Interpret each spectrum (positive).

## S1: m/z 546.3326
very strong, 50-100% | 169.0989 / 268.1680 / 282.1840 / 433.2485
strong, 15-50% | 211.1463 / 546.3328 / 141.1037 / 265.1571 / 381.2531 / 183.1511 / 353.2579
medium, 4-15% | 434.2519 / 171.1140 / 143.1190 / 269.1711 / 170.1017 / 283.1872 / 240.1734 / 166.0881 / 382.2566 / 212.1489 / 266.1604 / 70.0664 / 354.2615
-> Ion formula C28H44N5O6+; adduct and structure open. Class: Polypeptides. Estimated probability 0.99. Eluted at 217 s.
Assigned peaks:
  m/z 143.1190 C7H15N2O+
  m/z 171.1140 C8H15N2O2+
  m/z 265.1571 C17H19N3+•
  m/z 433.2485 C27H33N2O3+
  m/z 546.3328 C28H44N5O6+ (precursor)

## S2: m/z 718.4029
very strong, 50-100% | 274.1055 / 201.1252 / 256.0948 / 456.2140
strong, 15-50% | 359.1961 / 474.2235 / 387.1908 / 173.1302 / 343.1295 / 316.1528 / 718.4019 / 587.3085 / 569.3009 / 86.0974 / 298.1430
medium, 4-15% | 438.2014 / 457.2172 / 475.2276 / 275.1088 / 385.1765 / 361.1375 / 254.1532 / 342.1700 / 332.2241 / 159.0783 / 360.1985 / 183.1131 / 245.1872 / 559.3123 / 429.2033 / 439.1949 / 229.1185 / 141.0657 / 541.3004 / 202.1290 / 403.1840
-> Fragments with one fitting formula: 141.0657 C6H9N2O2+, 86.0974 C5H12N+. Eluted at 219 s.

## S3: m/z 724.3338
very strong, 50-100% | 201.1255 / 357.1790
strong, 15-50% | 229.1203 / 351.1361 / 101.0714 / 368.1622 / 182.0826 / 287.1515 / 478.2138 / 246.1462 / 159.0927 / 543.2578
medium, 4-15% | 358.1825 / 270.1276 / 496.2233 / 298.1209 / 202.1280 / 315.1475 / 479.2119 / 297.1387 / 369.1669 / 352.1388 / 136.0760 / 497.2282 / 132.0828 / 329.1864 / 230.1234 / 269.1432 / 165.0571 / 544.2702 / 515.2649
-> Fragments with one fitting formula: 136.0760 C8H10NO+, 101.0714 C4H9N2O+. Eluted at 216 s.

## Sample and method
Species: Homo sapiens
Mass spectrometer: maXis
Preparation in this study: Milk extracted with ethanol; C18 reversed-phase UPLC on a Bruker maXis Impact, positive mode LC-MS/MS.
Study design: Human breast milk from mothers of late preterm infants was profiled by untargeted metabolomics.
This injection: material: breast milk; extract: ethanol; clinical group: healthy; method: C18 RP-UPLC, positive mode, Bruker maXis Impact
Keywords: SEED, untargeted metabolomics, human breast milk
Repository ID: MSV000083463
